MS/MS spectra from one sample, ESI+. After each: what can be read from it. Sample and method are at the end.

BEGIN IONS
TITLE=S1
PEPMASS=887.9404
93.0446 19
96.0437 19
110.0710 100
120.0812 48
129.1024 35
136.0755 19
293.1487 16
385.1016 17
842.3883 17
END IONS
Low-mass fragments fit 136.0755 C8H10NO+, 129.1024 C6H13N2O+, 110.0710 C5H8N3+. Commonly read as 136.0755 (tyrosine immonium), 110.0710 (histidine immonium), though other structures fit. Observed at 16.9 min. CE 50.

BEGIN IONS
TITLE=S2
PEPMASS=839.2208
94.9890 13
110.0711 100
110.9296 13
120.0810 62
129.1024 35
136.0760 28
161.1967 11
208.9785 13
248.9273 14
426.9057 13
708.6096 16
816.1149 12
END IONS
Low-mass fragments fit 129.1024 C6H13N2O+, 120.0810 C8H10N+, 110.0711 C5H8N3+. Commonly read as 120.0810 (phenylalanine immonium), 110.0711 (histidine immonium), though other structures fit. The spectrum may be mixed. Observed at 16.9 min. CE 50.

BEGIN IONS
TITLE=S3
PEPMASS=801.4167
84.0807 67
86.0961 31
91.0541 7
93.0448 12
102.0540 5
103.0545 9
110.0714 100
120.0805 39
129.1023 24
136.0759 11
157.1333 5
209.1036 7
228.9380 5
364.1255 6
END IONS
Low-mass fragments fit 120.0805 C8H10N+, 110.0714 C5H8N3+, 84.0807 C5H10N+. Commonly read as 120.0805 (phenylalanine immonium), 110.0714 (histidine immonium), 84.0807 (lysine or pipecolate immonium), though other structures fit. Observed at 16.9 min. CE 50.

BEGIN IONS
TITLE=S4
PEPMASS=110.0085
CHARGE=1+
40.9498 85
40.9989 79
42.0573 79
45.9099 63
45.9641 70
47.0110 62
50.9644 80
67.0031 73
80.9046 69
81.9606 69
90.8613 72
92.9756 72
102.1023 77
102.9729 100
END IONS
Likely inorganic or metal-containing ion. Observed at 16.9 min. CE 50.

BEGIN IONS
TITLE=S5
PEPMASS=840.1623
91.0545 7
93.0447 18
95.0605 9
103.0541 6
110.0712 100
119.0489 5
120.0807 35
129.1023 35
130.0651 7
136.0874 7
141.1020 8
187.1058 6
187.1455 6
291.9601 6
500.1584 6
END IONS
Low-mass fragments fit 129.1023 C6H13N2O+, 120.0807 C8H10N+, 110.0712 C5H8N3+. Commonly read as 120.0807 (phenylalanine immonium), 110.0712 (histidine immonium), though other structures fit. The spectrum may be mixed. Observed at 16.9 min. CE 50.

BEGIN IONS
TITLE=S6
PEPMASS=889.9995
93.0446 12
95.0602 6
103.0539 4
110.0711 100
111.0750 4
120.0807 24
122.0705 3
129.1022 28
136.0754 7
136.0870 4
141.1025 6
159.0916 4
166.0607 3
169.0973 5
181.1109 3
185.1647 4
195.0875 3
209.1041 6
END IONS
Low-mass fragments fit 129.1022 C6H13N2O+, 120.0807 C8H10N+, 110.0711 C5H8N3+. Commonly read as 120.0807 (phenylalanine immonium), 110.0711 (histidine immonium), though other structures fit. The spectrum may be mixed. Observed at 16.9 min. CE 50.

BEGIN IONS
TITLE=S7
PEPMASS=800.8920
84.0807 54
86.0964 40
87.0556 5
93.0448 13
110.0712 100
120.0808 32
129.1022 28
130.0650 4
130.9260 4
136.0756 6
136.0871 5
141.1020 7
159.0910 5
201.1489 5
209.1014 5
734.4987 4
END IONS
Low-mass fragments fit 110.0712 C5H8N3+, 86.0964 C5H12N+, 84.0807 C5H10N+. Commonly read as 110.0712 (histidine immonium), 86.0964 (leucine or isoleucine immonium), 84.0807 (lysine or pipecolate immonium), though other structures fit. The spectrum may be mixed. Observed at 16.9 min. CE 50.

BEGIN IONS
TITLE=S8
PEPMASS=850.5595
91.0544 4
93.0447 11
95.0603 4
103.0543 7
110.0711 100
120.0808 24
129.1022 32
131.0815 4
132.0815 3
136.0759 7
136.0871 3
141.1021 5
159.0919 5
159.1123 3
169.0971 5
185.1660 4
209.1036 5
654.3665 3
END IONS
Low-mass fragments fit 129.1022 C6H13N2O+, 120.0808 C8H10N+, 110.0711 C5H8N3+. Commonly read as 120.0808 (phenylalanine immonium), 110.0711 (histidine immonium), though other structures fit. The spectrum may be mixed. Observed at 16.9 min. CE 50.

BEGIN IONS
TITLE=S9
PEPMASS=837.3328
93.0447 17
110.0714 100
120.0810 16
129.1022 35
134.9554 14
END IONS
Low-mass fragments fit 129.1022 C6H13N2O+, 110.0714 C5H8N3+, 93.0447 C5H5N2+. Commonly read as 110.0714 (histidine immonium), though other structures fit. The spectrum may be mixed. Observed at 16.9 min. CE 50.

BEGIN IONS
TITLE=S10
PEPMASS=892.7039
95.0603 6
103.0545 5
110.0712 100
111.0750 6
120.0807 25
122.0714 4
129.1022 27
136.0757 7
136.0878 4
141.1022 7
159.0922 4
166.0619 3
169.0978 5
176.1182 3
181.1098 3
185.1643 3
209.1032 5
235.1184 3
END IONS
Low-mass fragments fit 129.1022 C6H13N2O+, 120.0807 C8H10N+, 110.0712 C5H8N3+. Commonly read as 120.0807 (phenylalanine immonium), 110.0712 (histidine immonium), though other structures fit. The spectrum may be mixed. Observed at 16.9 min. CE 50.

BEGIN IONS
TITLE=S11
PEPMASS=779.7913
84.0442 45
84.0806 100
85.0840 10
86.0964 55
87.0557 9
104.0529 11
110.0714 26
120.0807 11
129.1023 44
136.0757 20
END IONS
Low-mass fragments fit 86.0964 C5H12N+, 84.0806 C5H10N+, 84.0442 C4H6NO+. Commonly read as 86.0964 (leucine or isoleucine immonium), 84.0806 (lysine or pipecolate immonium), 84.0442 (glutamate or glutamine fragment), though other structures fit. The spectrum may be mixed. Observed at 16.9 min. CE 50.

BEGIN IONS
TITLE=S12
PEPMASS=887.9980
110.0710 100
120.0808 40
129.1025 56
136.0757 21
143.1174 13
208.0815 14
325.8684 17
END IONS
Low-mass fragments fit 129.1025 C6H13N2O+, 120.0808 C8H10N+, 110.0710 C5H8N3+. Commonly read as 120.0808 (phenylalanine immonium), 110.0710 (histidine immonium), though other structures fit. The spectrum may be mixed. Observed at 16.9 min. CE 50.

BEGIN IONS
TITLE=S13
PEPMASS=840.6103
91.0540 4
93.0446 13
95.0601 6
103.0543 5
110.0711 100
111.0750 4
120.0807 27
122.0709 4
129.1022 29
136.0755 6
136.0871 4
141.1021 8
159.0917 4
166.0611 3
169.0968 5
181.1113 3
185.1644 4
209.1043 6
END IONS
Low-mass fragments fit 129.1022 C6H13N2O+, 120.0807 C8H10N+, 110.0711 C5H8N3+. Commonly read as 120.0807 (phenylalanine immonium), 110.0711 (histidine immonium), though other structures fit. The spectrum may be mixed. Observed at 16.9 min. CE 50.

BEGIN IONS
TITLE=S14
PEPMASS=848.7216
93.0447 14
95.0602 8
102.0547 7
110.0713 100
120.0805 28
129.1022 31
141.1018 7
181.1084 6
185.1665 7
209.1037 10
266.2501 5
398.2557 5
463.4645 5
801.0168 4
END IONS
Low-mass fragments fit 129.1022 C6H13N2O+, 120.0805 C8H10N+, 110.0713 C5H8N3+. Commonly read as 120.0805 (phenylalanine immonium), 110.0713 (histidine immonium), though other structures fit. The spectrum may be mixed. Observed at 17.0 min. CE 50.

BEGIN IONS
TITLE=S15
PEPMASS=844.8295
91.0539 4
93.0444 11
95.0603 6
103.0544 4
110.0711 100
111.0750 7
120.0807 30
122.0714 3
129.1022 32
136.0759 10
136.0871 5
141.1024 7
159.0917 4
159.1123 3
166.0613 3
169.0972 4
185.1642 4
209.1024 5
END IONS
Low-mass fragments fit 129.1022 C6H13N2O+, 120.0807 C8H10N+, 110.0711 C5H8N3+. Commonly read as 120.0807 (phenylalanine immonium), 110.0711 (histidine immonium), though other structures fit. The spectrum may be mixed. Observed at 17.0 min. CE 50.

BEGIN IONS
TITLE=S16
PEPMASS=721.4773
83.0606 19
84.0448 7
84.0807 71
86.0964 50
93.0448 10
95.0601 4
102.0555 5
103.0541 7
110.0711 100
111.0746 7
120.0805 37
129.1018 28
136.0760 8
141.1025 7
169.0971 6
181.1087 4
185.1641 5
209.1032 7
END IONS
Low-mass fragments fit 110.0711 C5H8N3+, 86.0964 C5H12N+, 84.0807 C5H10N+. Commonly read as 110.0711 (histidine immonium), 86.0964 (leucine or isoleucine immonium), 84.0807 (lysine or pipecolate immonium), though other structures fit. The spectrum may be mixed. Observed at 17.0 min. CE 50.

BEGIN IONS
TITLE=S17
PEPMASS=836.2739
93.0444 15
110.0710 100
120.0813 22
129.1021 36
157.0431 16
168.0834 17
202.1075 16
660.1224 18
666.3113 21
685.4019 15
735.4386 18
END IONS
Low-mass fragments fit 129.1021 C6H13N2O+, 110.0710 C5H8N3+, 93.0444 C5H5N2+. Commonly read as 110.0710 (histidine immonium), though other structures fit. Observed at 17.0 min. CE 50.

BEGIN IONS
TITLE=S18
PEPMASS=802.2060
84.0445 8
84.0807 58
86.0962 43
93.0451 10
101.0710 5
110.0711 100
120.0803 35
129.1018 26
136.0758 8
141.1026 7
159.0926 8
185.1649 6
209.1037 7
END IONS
Low-mass fragments fit 110.0711 C5H8N3+, 86.0962 C5H12N+, 84.0807 C5H10N+. Commonly read as 110.0711 (histidine immonium), 86.0962 (leucine or isoleucine immonium), 84.0807 (lysine or pipecolate immonium), though other structures fit. The spectrum may be mixed. Observed at 17.0 min. CE 50.

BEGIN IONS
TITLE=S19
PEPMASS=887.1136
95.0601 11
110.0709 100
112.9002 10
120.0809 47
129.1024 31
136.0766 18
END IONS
Low-mass fragments fit 129.1024 C6H13N2O+, 120.0809 C8H10N+, 110.0709 C5H8N3+. Commonly read as 120.0809 (phenylalanine immonium), 110.0709 (histidine immonium), though other structures fit. Observed at 17.0 min. CE 50.

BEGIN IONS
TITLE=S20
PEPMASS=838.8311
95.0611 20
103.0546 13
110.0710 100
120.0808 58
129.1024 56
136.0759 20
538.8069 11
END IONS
Low-mass fragments fit 129.1024 C6H13N2O+, 120.0808 C8H10N+, 110.0710 C5H8N3+. Commonly read as 120.0808 (phenylalanine immonium), 110.0710 (histidine immonium), though other structures fit. The spectrum may be mixed. Observed at 17.0 min. CE 50.

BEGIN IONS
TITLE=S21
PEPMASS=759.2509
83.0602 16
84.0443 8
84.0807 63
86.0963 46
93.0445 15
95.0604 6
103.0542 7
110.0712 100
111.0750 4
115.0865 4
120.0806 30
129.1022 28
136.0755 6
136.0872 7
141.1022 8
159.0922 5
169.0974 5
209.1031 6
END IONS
Low-mass fragments fit 110.0712 C5H8N3+, 86.0963 C5H12N+, 84.0807 C5H10N+. Commonly read as 110.0712 (histidine immonium), 86.0963 (leucine or isoleucine immonium), 84.0807 (lysine or pipecolate immonium), though other structures fit. The spectrum may be mixed. Observed at 17.0 min. CE 50.

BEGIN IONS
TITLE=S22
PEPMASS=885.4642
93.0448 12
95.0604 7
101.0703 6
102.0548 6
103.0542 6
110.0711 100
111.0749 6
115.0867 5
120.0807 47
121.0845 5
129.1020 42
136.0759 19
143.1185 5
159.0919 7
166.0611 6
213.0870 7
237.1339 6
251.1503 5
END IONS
Low-mass fragments fit 129.1020 C6H13N2O+, 120.0807 C8H10N+, 110.0711 C5H8N3+. Commonly read as 120.0807 (phenylalanine immonium), 110.0711 (histidine immonium), though other structures fit. The spectrum may be mixed. Observed at 17.0 min. CE 50.

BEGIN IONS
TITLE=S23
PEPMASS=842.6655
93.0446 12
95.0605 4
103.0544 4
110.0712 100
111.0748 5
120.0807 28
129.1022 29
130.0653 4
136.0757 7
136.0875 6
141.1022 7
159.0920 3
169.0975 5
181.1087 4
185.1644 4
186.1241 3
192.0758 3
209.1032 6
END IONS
Low-mass fragments fit 129.1022 C6H13N2O+, 120.0807 C8H10N+, 110.0712 C5H8N3+. Commonly read as 120.0807 (phenylalanine immonium), 110.0712 (histidine immonium), though other structures fit. The spectrum may be mixed. Observed at 17.1 min. CE 50.

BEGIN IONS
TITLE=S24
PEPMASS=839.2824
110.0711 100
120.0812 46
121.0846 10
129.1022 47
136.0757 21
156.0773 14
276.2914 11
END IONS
Low-mass fragments fit 136.0757 C8H10NO+, 129.1022 C6H13N2O+, 110.0711 C5H8N3+. Commonly read as 136.0757 (tyrosine immonium), 110.0711 (histidine immonium), though other structures fit. The spectrum may be mixed. Observed at 17.1 min. CE 50.

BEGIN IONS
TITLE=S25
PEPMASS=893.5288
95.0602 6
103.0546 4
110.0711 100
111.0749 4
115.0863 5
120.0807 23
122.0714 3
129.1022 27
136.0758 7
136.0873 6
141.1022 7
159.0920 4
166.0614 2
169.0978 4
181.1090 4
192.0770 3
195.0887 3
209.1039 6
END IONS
Low-mass fragments fit 129.1022 C6H13N2O+, 120.0807 C8H10N+, 110.0711 C5H8N3+. Commonly read as 120.0807 (phenylalanine immonium), 110.0711 (histidine immonium), though other structures fit. The spectrum may be mixed. Observed at 17.1 min. CE 50.

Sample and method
Source: Homo sapiens (uninfected)
MS platform: Thermo Orbitrap Exploris 240
This injection: health: uninfected; dose: 41 µM; material: red blood cells; time: 8 h; chromatography: HILIC; Atlantis Premier BEH Z-HILIC (100 x 2.1mm, 1.7um)
Project: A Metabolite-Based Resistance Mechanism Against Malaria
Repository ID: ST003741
